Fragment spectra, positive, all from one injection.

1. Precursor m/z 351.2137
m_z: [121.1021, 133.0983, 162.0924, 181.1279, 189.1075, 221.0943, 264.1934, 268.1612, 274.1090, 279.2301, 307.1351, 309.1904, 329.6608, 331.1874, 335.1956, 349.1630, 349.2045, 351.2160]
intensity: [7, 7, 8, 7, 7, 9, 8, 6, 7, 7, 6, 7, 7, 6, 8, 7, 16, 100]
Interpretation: Ion formula probably C18H32NaO5+. Another ion of the same compound would help confirm this. tR 4.5 min.

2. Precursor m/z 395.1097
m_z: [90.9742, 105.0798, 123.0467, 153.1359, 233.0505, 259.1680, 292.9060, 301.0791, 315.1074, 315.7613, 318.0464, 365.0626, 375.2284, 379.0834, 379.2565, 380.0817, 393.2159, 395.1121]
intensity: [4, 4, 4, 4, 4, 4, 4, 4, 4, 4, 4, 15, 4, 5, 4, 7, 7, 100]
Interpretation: Ion formula probably C20H20NaO7+. This scan alone may not settle the call. tR 4.5 min.

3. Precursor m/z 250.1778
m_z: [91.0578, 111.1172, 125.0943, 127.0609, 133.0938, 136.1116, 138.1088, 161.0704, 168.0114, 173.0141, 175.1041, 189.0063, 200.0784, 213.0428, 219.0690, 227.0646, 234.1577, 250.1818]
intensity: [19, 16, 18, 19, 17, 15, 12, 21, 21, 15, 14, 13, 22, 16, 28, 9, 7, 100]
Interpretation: Ion formula probably C15H24NO2+. This scan alone may not settle the call. tR 4.5 min.

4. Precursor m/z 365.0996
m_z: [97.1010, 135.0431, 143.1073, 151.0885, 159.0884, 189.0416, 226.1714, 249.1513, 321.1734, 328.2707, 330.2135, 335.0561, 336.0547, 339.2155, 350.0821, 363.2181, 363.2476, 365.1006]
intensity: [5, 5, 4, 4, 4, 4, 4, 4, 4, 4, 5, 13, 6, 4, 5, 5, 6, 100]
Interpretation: Ion formula probably C19H18NaO6+. Another ion of the same compound would help confirm this. tR 4.5 min.

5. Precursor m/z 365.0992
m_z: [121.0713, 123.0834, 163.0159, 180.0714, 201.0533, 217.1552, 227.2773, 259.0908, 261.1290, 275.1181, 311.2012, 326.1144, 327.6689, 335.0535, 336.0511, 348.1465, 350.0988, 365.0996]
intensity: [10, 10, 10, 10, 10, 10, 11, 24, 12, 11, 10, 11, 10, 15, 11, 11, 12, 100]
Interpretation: The ion is C19H18NaO6+. Another ion of the same compound would help confirm this. tR 4.6 min.

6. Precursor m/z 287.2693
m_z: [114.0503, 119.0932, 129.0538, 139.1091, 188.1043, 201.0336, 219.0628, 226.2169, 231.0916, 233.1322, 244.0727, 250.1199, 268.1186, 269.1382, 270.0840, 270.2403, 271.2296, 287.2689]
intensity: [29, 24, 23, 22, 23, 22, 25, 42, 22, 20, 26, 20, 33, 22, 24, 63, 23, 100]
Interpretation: Ion formula probably C16H35N2O2+. Much of the strong signal is not assigned to this ion. tR 4.6 min.

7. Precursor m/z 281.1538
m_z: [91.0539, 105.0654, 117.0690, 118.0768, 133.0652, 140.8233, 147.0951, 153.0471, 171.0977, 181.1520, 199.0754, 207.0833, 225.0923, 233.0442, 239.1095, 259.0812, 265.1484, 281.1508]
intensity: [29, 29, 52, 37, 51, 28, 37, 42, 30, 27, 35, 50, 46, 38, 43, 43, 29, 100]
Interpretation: Ion formula probably C19H21O2+. Much of the strong signal is not assigned to this ion. tR 4.6 min.

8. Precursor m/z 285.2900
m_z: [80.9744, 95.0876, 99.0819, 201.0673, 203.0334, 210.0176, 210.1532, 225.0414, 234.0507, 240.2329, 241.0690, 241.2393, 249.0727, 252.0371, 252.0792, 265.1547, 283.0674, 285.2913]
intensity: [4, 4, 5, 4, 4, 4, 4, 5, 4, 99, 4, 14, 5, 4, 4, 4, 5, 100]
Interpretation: Ion formula probably C17H37N2O+. tR 4.7 min.
Assigned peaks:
- 285.2913 = precursor
- 240.2329 = C15H30NO+ (C2H7N lost)
- 99.0819 = C6H11O+
Chance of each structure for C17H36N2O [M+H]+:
- 0.15 N-[2-(dimethylamino)ethyl]tridecanamide, CCCCCCCCCCCCC(=O)NCCN(C)C
- 0.10 N-[3-(Dimethylamino)propyl]dodecanamide, CCCCCCCCCCCC(=O)NCCCN(C)C
- 0.75 none of these

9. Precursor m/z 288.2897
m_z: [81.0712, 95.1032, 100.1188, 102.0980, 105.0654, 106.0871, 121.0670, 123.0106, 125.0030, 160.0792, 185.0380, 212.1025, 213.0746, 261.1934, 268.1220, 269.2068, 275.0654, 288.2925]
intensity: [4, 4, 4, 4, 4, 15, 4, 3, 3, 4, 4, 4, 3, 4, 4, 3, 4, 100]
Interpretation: Ion formula probably C17H38NO2+. tR 4.8 min.

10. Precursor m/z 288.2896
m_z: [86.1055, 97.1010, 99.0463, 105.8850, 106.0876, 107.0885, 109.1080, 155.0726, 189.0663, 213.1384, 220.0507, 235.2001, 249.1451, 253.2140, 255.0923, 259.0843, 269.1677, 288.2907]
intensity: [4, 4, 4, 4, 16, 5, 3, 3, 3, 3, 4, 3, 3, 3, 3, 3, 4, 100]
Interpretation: Ion formula probably C17H38NO2+. tR 4.8 min.

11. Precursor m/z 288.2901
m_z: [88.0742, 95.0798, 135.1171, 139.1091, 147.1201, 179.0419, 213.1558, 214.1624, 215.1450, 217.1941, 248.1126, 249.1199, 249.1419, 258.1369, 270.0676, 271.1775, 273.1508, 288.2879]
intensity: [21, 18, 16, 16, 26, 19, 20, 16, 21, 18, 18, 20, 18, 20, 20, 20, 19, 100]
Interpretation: Ion formula probably C17H38NO2+. This scan alone may not settle the call. Much of the strong signal is not assigned to this ion. tR 4.9 min.

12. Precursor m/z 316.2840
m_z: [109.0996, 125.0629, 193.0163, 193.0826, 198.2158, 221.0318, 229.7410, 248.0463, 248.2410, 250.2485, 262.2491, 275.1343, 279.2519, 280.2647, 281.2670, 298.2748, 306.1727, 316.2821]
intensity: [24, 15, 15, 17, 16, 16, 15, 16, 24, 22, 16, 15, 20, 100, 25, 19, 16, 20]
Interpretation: Ion formula probably C18H38NO3+. Much of the strong signal is not assigned to this ion. tR 4.9 min.

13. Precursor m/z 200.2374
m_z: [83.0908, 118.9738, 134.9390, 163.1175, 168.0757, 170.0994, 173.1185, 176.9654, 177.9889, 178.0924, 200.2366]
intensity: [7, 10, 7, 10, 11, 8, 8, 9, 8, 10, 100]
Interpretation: Ion formula probably C13H30N+. tR 4.9 min.

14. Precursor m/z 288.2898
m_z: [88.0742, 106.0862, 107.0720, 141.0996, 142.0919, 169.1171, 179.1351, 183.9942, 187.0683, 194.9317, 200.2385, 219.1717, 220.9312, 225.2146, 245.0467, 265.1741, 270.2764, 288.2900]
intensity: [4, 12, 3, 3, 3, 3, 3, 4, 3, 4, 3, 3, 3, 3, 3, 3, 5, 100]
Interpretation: Ion formula probably C17H38NO2+. tR 5.0 min.

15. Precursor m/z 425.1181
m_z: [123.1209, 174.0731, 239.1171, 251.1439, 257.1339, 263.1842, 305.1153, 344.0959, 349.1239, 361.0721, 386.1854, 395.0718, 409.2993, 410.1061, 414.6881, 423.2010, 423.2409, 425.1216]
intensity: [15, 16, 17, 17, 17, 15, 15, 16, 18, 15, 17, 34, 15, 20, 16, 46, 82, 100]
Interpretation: Ion formula probably C21H22NaO8+. Another ion of the same compound would help confirm this. Much of the strong signal is not assigned to this ion. tR 5.1 min.

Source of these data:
Organism: Homo sapiens
MS platform: maXis
Study design: Molecular traces left on hands and phones were sampled from volunteers, repeated 4 months after a first collection. The study asks how stable personal skin and lifestyle chemistry is on hands and phones over time.
Sample metadata: method: maXis Impact, ESI positive; extract: ethanol-water (1:1); material: hand skin swab; time: 4 months after first collection (Time2)
Title: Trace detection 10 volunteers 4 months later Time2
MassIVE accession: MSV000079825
